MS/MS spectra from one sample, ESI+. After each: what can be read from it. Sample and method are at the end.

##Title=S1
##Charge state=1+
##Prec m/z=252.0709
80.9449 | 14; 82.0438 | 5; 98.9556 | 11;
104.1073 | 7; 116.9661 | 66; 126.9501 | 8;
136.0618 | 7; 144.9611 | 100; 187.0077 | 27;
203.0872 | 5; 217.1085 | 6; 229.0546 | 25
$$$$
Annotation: Small ions: 136.0618 C5H6N5+. No confident formula. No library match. Elutes at 1.7 min.

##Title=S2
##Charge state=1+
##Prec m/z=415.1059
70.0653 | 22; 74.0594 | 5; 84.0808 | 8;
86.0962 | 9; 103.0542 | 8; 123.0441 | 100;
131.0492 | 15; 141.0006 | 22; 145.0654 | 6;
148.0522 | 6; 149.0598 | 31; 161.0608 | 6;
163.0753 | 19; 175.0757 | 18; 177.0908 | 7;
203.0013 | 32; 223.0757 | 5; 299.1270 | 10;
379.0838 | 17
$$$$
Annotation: Neutral losses: 2 H2O to 379.0838. Small ions: 123.0441 C7H7O2+, 103.0542 C8H7+, 86.0962 C5H12N+, 84.0808 C5H10N+, 70.0653 C4H8N+. Formula candidates: C21H20ClN2O5+, score 0.11. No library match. Elutes at 3.1 min.

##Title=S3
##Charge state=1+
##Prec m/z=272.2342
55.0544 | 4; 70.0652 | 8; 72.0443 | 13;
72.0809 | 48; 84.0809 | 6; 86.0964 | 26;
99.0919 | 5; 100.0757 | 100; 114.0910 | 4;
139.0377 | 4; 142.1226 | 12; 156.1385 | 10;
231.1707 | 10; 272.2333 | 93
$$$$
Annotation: C14H30N3O2+; most likely C14H29N3O2 as [M+H]+. No structure assigned. Estimated probability 0.80. Elutes at 3.5 min.
Chance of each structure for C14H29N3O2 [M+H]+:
  CCCCC(=O)NCCCCNCCCNC(C)=O (in silico) (16%)
  CCCCC(=O)NCCCNCCCCNC(C)=O (in silico) (5%)
  none of these (79%)
Peak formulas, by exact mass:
  272.2333 C14H30N3O2+ (precursor)
  156.1385 C9H18NO+
  142.1226 C8H16NO+
  114.0910 C6H12NO+
  100.0757 C5H10NO+
  99.0919 C5H11N2+
  86.0964 C5H12N+
  84.0809 C5H10N+
  72.0809 C4H10N+
  72.0443 C3H6NO+
  70.0652 C4H8N+

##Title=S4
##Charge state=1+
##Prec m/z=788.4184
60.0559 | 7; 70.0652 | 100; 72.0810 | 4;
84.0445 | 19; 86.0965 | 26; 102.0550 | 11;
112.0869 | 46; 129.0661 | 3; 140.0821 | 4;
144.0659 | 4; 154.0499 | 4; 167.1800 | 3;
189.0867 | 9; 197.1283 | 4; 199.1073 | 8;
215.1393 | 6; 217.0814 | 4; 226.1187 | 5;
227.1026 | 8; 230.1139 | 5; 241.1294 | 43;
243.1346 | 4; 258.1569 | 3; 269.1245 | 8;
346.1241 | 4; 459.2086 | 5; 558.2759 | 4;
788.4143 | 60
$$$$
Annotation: C33H58N9O13+; most likely C33H57N9O13 as [M+H]+. No structure assigned. Class: Polypeptides. Estimated probability 0.80. Elutes at 3.7 min.
Peak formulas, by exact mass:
  788.4143 C33H58N9O13+ (precursor)
  269.1245 C11H17N4O4+
  241.1294 C10H17N4O3+
  230.1139 C9H16N3O4+
  227.1026 C10H15N2O4+
  226.1187 C10H16N3O3+
  217.0814 C8H13N2O5+
  215.1393 C10H19N2O3+
  199.1073 C9H15N2O3+
  197.1283 C10H17N2O2+
  189.0867 C7H13N2O4+
  140.0821 C6H10N3O+
  112.0869 C5H10N3+
  102.0550 C4H8NO2+
  86.0965 C5H12N+
  84.0445 C4H6NO+
  70.0652 C4H8N+

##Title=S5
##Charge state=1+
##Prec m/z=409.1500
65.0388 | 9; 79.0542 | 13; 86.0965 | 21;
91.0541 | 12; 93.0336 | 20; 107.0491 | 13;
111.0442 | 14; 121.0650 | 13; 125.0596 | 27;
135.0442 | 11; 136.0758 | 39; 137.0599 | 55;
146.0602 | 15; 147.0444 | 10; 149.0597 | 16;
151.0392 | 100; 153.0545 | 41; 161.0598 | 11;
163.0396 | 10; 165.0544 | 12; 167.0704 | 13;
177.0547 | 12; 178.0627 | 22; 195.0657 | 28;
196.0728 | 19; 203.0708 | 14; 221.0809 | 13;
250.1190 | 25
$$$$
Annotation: Small ions: 153.0545 C8H9O3+, 136.0758 C8H10NO+, 125.0596 C7H9O2+, 121.0650 C8H9O+, 111.0442 C6H7O2+, 107.0491 C7H7O+, 93.0336 C6H5O+, 91.0541 C7H7+, 86.0965 C5H12N+, 79.0542 C6H7+, 65.0388 C5H5+. No confident formula. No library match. Elutes at 3.8 min.

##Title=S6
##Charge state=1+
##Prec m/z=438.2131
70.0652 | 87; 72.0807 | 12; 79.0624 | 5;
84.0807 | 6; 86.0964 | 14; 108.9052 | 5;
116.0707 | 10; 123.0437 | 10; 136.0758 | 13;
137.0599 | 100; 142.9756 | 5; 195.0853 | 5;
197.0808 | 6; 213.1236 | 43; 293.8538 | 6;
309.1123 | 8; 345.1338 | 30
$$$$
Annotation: Ion formula probably C21H29N5NaO4+. Another ion of the same compound would help confirm this. Estimated probability 0.63. Elutes at 3.9 min.
Peak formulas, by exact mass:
  213.1236 C10H17N2O3+
  195.0853 C6H12N4NaO2+
  137.0599 C8H9O2+
  136.0758 C8H10NO+
  123.0437 C7H7O2+
  116.0707 C5H10NO2+
  86.0964 C5H12N+
  84.0807 C5H10N+
  72.0807 C4H10N+
  70.0652 C4H8N+

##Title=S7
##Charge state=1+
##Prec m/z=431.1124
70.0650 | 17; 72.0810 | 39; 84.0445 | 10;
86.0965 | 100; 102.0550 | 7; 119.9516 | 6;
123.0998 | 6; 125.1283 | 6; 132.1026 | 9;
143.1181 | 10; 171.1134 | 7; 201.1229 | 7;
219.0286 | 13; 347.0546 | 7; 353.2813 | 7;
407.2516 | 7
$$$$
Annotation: Formula candidates: C17H23N2O9S+, score 0.73. The first would be C17H22N2O9S as [M+H]+. Assuming C17H23N2O9S+: assigned ions: 347.0546 C12H15N2O8S+, 201.1229 C9H17N2O3+, 171.1134 C8H15N2O2+, 143.1181 C7H15N2O+, 132.1026 C6H14NO2+, 102.0550 C4H8NO2+, 86.0965 C5H12N+, 84.0445 C4H6NO+, 72.0810 C4H10N+, 70.0650 C4H8N+. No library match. Elutes at 3.9 min.

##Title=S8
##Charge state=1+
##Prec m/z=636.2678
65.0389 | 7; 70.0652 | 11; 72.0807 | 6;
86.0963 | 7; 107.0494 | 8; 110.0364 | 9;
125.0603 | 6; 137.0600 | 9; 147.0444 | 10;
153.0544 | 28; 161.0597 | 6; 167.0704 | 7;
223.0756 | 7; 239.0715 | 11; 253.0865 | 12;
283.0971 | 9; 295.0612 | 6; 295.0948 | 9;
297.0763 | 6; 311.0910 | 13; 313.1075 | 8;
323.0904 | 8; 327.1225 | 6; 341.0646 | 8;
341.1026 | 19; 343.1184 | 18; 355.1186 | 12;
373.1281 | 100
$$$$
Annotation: Small ions: 137.0600 C8H9O2+, 125.0603 C7H9O2+, 107.0494 C7H7O+, 86.0963 C5H12N+, 72.0807 C4H10N+, 70.0652 C4H8N+, 65.0389 C5H5+. No confident formula. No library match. Elutes at 4.3 min.

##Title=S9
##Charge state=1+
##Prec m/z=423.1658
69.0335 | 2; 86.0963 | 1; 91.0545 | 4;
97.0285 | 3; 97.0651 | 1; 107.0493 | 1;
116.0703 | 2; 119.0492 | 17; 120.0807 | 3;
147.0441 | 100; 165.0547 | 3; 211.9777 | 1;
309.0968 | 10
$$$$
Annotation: C21H27O9+; most likely C21H26O9 as [M+H]+. No structure assigned. Estimated probability 0.80. Elutes at 4.4 min.
Chance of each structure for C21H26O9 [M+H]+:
  O=C(C=Cc1ccc(O)cc1)OC1C(CO)OC(OC2CC=CCC2O)C(O)C1O (in silico) (5%)
  O=C(C=Cc1ccc(O)cc1)OC1C(OC2CC=CCC2O)OC(CO)C(O)C1O (4%)
  O=C(C=Cc1ccc(O)cc1)OC1C(O)C(CO)OC(OC2CC=CCC2O)C1O (in silico) (3%)
  none of these (88%)
Peak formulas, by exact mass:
  309.0968 C15H17O7+
  147.0441 C9H7O2+
  119.0492 C8H7O+
  91.0545 C7H7+

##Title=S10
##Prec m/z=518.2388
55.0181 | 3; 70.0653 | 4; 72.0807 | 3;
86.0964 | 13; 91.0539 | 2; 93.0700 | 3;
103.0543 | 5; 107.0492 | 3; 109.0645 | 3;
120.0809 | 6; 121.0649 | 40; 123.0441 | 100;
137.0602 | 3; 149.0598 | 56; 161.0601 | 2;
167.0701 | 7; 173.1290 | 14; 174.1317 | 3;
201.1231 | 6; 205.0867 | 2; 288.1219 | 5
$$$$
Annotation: Small ions: 173.1290 C8H17N2O2+, 123.0441 C7H7O2+, 121.0649 C8H9O+, 120.0809 C8H10N+, 103.0543 C8H7+, 86.0964 C5H12N+. No confident formula. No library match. Elutes at 4.5 min.

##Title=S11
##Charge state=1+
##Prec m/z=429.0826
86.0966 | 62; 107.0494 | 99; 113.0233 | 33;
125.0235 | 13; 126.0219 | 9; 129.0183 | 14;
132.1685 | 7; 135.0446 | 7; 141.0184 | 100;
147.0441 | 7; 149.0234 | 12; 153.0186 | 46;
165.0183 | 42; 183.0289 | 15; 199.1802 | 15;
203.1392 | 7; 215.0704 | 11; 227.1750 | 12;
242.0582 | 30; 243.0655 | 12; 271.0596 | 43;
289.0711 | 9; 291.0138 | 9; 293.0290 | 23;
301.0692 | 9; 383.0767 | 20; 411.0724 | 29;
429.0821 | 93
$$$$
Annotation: Neutral losses: H2O to 411.0724, CH2O2 to 383.0767. Small ions: 141.0184 C6H5O4+, 129.0183 C5H5O4+, 125.0235 C6H5O3+, 113.0233 C5H5O3+, 107.0494 C7H7O+, 86.0966 C5H12N+. Formula candidates: C14H23ClN2O9P+, score 0.18. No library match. Elutes at 4.5 min.

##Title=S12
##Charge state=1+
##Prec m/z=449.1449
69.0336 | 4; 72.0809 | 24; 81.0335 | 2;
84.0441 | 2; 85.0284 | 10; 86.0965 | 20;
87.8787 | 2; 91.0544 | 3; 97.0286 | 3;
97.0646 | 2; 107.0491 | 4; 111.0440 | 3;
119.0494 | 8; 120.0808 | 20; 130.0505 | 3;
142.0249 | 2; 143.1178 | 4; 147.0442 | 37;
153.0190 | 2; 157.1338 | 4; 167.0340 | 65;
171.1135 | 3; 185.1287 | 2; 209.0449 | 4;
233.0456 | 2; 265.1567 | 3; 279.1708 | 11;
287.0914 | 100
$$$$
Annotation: Neutral losses: C6H10O5 to 287.0914. Small ions: 120.0808 C8H10N+, 86.0965 C5H12N+, 85.0284 C4H5O2+, 72.0809 C4H10N+. No confident formula. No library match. Elutes at 4.5 min.

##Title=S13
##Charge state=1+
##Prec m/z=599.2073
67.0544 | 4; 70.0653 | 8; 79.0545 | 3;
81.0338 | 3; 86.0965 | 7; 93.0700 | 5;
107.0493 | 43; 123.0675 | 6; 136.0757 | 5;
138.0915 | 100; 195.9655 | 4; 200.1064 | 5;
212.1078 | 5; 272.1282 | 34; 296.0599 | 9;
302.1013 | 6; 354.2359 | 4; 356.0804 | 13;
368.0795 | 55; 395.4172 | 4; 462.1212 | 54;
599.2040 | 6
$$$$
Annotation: Small ions: 138.0915 C8H12NO+, 107.0493 C7H7O+, 86.0965 C5H12N+, 70.0653 C4H8N+. Formula candidates: C30H35N2O9S+, score 0.17. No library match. Elutes at 4.5 min.

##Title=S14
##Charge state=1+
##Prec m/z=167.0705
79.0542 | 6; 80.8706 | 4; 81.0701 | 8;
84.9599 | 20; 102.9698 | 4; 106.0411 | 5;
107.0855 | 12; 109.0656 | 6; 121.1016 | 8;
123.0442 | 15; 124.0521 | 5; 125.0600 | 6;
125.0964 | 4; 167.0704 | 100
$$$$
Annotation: Ion formula C9H11O3+; adduct and structure open. Estimated probability 0.99. Elutes at 5.1 min.
Chance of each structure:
  COc1cc(CO)cc(OC)c1O as [M+H-H2O]+ (6%)
  2,4-Dimethoxybenzaldehyde, COc1ccc(C=O)c(OC)c1 as [M+H]+ (4%)
  none of these (90%)
Peak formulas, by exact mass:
  167.0704 C9H11O3+ (precursor)
  125.0600 C7H9O2+ loss of C2H2O
  124.0521 C7H8O2+•
  123.0442 C7H7O2+ loss of C2H4O
  109.0656 C7H9O+ loss of C2H2O2
  106.0411 C7H6O+•
  81.0701 C6H9+ loss of C3H2O3
  79.0542 C6H7+ loss of C3H4O3

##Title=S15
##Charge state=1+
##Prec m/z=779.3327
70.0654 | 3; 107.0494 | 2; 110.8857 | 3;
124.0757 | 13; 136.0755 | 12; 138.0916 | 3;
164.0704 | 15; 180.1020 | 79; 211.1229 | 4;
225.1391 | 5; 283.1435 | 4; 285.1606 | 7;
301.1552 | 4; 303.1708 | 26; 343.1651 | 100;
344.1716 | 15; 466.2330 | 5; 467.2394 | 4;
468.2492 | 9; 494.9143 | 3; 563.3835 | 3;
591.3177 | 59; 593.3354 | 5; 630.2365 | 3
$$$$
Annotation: Small ions: 136.0755 C8H10NO+, 124.0757 C7H10NO+. No confident formula. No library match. Elutes at 5.2 min.

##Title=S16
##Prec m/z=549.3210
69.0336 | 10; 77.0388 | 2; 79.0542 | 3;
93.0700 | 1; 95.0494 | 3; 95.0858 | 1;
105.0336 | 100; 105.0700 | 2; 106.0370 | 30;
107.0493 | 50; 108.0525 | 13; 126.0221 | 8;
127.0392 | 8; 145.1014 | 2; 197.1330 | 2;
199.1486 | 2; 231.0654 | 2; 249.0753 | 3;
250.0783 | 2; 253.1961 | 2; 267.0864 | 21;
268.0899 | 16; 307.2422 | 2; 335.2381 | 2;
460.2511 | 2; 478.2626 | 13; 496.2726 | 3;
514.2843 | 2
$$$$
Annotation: C26H49N2O8S+; most likely C26H45NO8S as [M+NH4]+. No structure assigned. Class: Steroids and steroid derivatives. Estimated probability 0.86. Elutes at 5.3 min.
Peak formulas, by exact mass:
  478.2626 C26H40NO5S+ loss of H9NO3
  267.0864 C13H15O6+
  127.0392 C6H7O3+
  126.0221 C2H8NO3S+
  107.0493 C7H7O+
  105.0336 C7H5O+
  69.0336 C4H5O+

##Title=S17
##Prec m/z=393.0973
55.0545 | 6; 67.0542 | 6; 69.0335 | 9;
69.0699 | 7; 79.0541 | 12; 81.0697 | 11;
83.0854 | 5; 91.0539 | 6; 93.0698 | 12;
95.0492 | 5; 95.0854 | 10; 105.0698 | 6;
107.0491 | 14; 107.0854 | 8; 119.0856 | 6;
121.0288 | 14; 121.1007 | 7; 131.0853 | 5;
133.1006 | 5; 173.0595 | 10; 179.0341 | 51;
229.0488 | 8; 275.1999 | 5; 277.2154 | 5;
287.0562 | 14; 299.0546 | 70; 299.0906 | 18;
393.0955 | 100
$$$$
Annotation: C22H17O7+; most likely C22H16O7 as [M+H]+. No structure assigned. Estimated probability 0.75. Elutes at 5.8 min.
Chance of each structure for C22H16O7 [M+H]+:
  8-C-p-Hydroxybenzylkaempferol, O=c1c(O)c(-c2ccc(O)cc2)oc2c(Cc3ccc(O)cc3)c(O)cc(O)c12 (16%)
  none of these (84%)
Peak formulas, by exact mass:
  393.0955 C22H17O7+ (precursor)
  299.0546 C16H11O6+ loss of C6H6O
  287.0562 C15H11O6+
  229.0488 C13H9O4+
  179.0341 C9H7O4+
  173.0595 C11H9O2+
  131.0853 C10H11+
  121.0288 C7H5O2+
  107.0491 C7H7O+
  105.0698 C8H9+
  95.0492 C6H7O+
  93.0698 C7H9+
  91.0539 C7H7+
  81.0697 C6H9+
  79.0541 C6H7+
  69.0335 C4H5O+
  67.0542 C5H7+
  55.0545 C4H7+

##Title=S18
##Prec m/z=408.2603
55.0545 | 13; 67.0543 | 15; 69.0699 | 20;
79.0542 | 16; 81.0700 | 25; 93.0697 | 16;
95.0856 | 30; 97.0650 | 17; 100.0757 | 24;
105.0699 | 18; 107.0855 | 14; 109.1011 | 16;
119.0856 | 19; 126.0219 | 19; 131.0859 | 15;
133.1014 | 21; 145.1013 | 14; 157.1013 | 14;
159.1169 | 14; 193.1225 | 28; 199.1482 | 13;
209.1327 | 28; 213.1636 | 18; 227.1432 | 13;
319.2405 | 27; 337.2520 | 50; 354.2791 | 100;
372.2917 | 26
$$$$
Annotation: Ion formula probably C19H38NO8+. Another ion of the same compound would help confirm this. Estimated probability 0.79. Elutes at 5.8 min.
Peak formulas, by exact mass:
  213.1636 C16H21+
  209.1327 C16H17+
  199.1482 C15H19+
  193.1225 C12H17O2+
  159.1169 C12H15+
  157.1013 C12H13+
  145.1013 C11H13+
  133.1014 C10H13+
  131.0859 C10H11+
  119.0856 C9H11+
  109.1011 C8H13+
  107.0855 C8H11+
  105.0699 C8H9+
  100.0757 C5H10NO+
  97.0650 C6H9O+
  95.0856 C7H11+
  93.0697 C7H9+
  81.0700 C6H9+
  79.0542 C6H7+
  69.0699 C5H9+
  67.0543 C5H7+
  55.0545 C4H7+

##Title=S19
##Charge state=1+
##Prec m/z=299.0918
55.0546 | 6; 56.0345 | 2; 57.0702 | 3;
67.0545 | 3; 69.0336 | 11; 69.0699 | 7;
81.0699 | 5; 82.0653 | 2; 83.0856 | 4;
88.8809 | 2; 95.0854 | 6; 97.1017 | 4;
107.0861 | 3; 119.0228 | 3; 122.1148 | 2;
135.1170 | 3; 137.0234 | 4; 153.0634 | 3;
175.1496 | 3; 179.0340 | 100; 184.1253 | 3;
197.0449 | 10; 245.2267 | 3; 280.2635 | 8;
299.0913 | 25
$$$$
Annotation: C17H15O5+; most likely C17H14O5 as [M+H]+. No structure assigned. Estimated probability 0.71. Elutes at 6.5 min.
Peak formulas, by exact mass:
  299.0913 C17H15O5+ (precursor)
  197.0449 C9H9O5+
  179.0340 C9H7O4+
  81.0699 C6H9+
  69.0699 C5H9+
  69.0336 C4H5O+
  55.0546 C4H7+

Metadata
Source: Mus musculus
MS platform: Q Exactive
Study: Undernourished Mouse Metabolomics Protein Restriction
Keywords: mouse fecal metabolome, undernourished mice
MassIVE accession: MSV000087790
